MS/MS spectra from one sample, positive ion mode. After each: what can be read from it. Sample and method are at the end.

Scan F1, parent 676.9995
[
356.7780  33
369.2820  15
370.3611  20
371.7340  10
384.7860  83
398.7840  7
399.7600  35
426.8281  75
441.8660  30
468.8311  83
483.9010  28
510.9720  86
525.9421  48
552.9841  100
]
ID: Reads as inorganic or metal-containing ion. Elutes at 2675 s.

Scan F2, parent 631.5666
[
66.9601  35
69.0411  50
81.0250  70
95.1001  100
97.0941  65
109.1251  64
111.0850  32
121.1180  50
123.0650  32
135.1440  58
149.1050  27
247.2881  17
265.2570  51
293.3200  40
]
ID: No annotation. Elutes at 2679 s.

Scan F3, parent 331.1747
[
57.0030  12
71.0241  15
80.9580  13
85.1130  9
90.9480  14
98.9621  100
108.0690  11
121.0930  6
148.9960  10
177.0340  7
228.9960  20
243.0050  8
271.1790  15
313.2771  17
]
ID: Unassigned. Elutes at 2674 s.

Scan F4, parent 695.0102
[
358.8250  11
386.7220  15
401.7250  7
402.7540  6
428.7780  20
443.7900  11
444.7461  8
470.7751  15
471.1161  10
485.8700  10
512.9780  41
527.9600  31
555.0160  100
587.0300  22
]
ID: Reads as inorganic or metal-containing ion. Elutes at 2677 s.

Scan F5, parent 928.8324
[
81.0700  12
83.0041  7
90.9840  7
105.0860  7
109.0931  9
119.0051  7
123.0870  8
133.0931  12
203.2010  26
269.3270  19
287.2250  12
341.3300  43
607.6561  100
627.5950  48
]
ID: Ion formula probably C59H110NO6+. Elutes at 2677 s.

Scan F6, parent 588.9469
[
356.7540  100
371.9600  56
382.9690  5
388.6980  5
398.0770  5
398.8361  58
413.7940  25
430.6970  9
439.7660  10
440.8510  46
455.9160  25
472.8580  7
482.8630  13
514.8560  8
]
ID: Reads as inorganic or metal-containing ion. Elutes at 2677 s.

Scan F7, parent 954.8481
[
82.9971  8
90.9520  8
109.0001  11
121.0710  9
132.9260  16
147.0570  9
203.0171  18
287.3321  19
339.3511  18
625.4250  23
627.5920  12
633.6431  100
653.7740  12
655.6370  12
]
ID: Ion formula C61H112NO6+; adduct and structure open. Elutes at 2675 s.

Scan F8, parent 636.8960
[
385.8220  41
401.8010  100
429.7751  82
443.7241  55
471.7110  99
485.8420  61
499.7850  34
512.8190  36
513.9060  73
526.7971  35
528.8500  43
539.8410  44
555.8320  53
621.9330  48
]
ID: Reads as inorganic or metal-containing ion. Elutes at 2679 s.

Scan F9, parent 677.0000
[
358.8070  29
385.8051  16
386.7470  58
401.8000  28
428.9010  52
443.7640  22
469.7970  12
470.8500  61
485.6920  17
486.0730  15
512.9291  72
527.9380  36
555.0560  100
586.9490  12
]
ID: Reads as inorganic or metal-containing ion. Elutes at 2676 s.

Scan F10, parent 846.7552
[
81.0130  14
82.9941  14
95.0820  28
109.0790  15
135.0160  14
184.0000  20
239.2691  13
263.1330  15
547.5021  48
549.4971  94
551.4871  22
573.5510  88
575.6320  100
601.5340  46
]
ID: Ion formula probably C53H100NO6+. Elutes at 2676 s.

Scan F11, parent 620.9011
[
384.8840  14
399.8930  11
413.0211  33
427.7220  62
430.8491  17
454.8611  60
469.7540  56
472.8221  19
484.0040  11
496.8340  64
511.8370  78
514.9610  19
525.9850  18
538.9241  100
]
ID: Reads as inorganic or metal-containing ion. Elutes at 2678 s.

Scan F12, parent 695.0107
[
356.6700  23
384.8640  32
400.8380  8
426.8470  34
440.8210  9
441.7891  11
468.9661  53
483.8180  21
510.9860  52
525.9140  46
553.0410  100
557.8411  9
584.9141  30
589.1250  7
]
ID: Reads as inorganic or metal-containing ion. Elutes at 2676 s.

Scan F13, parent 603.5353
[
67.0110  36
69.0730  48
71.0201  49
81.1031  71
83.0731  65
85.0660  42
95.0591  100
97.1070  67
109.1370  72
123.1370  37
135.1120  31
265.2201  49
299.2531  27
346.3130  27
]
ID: Ion formula probably C39H71O4+. Some main peaks are unassigned, so the spectrum may be mixed. Elutes at 2676 s.

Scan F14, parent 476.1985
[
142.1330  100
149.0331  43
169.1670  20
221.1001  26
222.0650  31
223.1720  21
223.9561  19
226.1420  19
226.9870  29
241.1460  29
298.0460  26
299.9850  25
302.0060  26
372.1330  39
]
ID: Unassigned. Elutes at 2676 s.

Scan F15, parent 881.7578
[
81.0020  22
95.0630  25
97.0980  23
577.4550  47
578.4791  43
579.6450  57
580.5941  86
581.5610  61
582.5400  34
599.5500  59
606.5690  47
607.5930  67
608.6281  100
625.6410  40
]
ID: Ion formula probably C57H101O6+. Another ion of the same compound would help confirm this. Elutes at 2678 s.

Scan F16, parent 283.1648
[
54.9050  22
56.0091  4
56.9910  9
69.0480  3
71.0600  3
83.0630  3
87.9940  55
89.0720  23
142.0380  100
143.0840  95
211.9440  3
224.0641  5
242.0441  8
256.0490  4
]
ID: Ion formula probably C14H23N2O4+. A better scan would help confirm this. Elutes at 2674 s.

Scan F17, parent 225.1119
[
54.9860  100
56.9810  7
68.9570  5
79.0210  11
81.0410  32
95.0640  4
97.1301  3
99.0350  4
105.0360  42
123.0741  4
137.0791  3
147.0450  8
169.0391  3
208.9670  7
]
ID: Ion formula C12H17O4+; adduct and structure open. A better scan would help confirm this. Elutes at 2678 s.

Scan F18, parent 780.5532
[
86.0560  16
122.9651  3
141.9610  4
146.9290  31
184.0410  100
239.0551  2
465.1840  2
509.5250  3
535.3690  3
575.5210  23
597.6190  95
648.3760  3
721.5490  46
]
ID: Ion formula probably C44H79NO8P+. Elutes at 2678 s.

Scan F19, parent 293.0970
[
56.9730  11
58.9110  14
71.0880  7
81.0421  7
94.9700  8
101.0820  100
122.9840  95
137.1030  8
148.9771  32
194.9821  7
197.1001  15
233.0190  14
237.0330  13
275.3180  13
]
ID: Losses from the precursor: C4H8 to 237.0330. Elutes at 2676 s.

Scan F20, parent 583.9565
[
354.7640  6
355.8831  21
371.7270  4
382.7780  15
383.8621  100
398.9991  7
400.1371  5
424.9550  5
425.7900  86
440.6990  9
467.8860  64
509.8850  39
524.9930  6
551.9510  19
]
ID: Reads as inorganic or metal-containing ion. Elutes at 2676 s.

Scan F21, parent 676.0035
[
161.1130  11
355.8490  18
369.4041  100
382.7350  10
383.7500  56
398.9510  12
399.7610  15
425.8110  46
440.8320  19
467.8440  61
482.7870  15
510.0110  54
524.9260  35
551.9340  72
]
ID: Reads as inorganic or metal-containing ion. Elutes at 2677 s.

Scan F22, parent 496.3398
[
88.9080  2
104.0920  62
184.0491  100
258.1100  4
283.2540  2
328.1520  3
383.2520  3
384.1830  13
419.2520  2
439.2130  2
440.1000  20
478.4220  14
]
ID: Ion formula C24H51NO7P+; adduct and structure open. A better scan would help confirm this. Elutes at 2678 s.

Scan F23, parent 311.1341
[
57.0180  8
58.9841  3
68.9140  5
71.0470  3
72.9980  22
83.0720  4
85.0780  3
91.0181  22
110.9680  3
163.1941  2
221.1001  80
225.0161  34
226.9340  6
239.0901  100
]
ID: Reads as siloxane background ion. A better scan would help confirm this. Elutes at 2677 s.

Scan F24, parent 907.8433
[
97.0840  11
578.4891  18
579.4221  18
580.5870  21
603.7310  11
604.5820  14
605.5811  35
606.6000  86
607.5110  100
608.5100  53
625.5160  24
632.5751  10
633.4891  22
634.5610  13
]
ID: Ion formula probably C56H111N2O6+. Another ion of the same compound would help confirm this. Elutes at 2676 s.

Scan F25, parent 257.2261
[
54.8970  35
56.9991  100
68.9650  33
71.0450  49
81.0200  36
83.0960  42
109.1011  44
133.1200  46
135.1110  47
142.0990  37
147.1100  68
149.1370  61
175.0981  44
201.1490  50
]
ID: No confident match or formula. Elutes at 2678 s.

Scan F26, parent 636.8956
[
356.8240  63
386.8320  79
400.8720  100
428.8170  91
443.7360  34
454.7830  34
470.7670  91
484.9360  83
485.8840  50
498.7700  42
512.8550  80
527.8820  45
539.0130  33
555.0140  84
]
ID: Reads as inorganic or metal-containing ion. Elutes at 2677 s.

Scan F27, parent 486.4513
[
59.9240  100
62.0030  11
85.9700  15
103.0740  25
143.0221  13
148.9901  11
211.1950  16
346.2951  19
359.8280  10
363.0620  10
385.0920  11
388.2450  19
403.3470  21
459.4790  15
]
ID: Ion formula probably C29H60NO4+. Some main peaks are unassigned, so the spectrum may be mixed. Elutes at 2675 s.

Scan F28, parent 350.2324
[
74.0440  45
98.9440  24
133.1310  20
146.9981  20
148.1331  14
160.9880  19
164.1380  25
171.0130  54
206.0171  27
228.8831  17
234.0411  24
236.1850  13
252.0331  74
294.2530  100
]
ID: Ion formula probably C20H32NO4+. Some main peaks are unassigned, so the spectrum may be mixed. Elutes at 2677 s.

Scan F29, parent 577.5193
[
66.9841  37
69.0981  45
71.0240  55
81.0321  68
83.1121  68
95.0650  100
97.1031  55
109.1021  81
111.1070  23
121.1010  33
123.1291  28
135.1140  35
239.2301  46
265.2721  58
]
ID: Ion formula probably C37H69O4+. Elutes at 2678 s.

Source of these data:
Source: Homo sapiens
Mass spectrometer: Orbitrap Eclipse
Study design: Lipidomics of NIST SRM 1950 reference plasma was used to test a capillary LC/nanoelectrospray method on an Orbitrap Tribrid instrument. MS/MS acquisition in the Orbitrap analyzer was compared with acquisition in the quadrupole linear ion trap (QLT), each in triplicate.
Method: MS/MS in quadrupole linear ion trap
Material: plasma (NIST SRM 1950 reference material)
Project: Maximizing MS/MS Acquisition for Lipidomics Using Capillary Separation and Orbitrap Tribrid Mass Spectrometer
